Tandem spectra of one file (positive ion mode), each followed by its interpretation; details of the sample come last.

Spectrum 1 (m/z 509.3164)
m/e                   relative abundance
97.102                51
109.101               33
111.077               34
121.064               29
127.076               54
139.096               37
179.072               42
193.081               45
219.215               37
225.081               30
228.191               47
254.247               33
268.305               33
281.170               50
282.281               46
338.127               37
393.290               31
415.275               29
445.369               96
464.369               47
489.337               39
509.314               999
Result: Ion formula probably C30H47NaO3P+. This ion alone may not settle the call. Eluted at 601 s.

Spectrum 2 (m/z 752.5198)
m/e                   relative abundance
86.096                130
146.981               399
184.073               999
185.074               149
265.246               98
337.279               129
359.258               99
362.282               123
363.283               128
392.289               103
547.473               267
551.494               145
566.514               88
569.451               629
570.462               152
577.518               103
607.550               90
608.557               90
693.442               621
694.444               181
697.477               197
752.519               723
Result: Probably PC 34:5, C42H74NO8P, as [M+H]+. Confidence 0.86. Eluted at 537 s.
Peaks: 752.519 = C42H75NO8P+ (precursor); 697.477 = C39H70O8P+ (C3H5N lost); 693.442 = C39H66O8P+ (C3H9N lost); 547.473 = C38H61NO+•; 392.289 = C20H43NO4P+; 86.096 = C5H12N+

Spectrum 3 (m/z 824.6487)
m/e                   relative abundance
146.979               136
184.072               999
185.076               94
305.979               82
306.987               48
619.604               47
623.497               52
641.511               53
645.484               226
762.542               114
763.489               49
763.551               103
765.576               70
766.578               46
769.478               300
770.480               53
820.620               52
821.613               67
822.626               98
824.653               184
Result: Probably PC O-40:4, C48H90NO7P, as [M+H]+. Confidence 0.75. Eluted at 537 s.
Peaks: 824.653 = C48H91NO7P+ (precursor); 765.576 = C45H82O7P+ (C3H9N lost); 645.484 = C36H70O7P+ (C12H21N lost); 623.497 = C34H72O7P+

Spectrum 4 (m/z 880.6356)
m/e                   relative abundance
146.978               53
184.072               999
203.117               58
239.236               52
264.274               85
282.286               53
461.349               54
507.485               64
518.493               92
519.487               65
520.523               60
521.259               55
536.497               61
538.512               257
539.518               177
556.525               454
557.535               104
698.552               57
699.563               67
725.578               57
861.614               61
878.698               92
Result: A weak lead: PC 42:5;O, C50H90NO9P, [M+H]+. This scan alone may not settle the call. Confidence 0.64. Eluted at 612 s.
Peaks: 725.578 = C43H82O6P+ (C7H9NO3 lost); 556.525 = C34H70NO4+; 539.518 = C38H67O+; 536.497 = C34H66NO3+; 239.236 = C16H31O+

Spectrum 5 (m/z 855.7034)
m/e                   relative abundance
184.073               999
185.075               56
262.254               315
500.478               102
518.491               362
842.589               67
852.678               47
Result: A weak lead: PC O-42:3, C50H96NO7P, [M+H]+. What was isolated is the M+1 isotope of that ion. Confidence 0.69. Eluted at 587 s.

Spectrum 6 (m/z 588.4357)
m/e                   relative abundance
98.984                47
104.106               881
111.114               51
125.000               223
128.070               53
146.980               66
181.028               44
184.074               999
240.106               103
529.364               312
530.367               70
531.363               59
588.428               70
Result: Ion formula probably C30H64NNaO6P+. This ion alone may not settle the call. Eluted at 572 s.

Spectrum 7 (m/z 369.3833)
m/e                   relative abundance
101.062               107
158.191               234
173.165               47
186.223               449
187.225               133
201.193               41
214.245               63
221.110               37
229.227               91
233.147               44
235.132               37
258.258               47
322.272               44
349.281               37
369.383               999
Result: The ion is C23H49N2O+. This scan alone may not settle the call. Eluted at 590 s.

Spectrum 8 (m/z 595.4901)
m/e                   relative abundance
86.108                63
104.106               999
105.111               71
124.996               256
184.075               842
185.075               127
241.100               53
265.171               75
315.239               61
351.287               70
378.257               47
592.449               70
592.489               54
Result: Ion formula probably C32H69NO6P+. What was isolated is the M+1 isotope of that ion. Eluted at 563 s.

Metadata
Organism: Homo sapiens
Acquired on: maXis
Preparation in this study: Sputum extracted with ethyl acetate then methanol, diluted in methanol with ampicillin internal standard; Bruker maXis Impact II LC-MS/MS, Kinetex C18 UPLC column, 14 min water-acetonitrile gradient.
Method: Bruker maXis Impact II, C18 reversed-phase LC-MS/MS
Extract: ethyl acetate and methanol
Material: sputum
Clinical group: cystic fibrosis
Dataset: Longitudinal CF Sputum Samples
Repository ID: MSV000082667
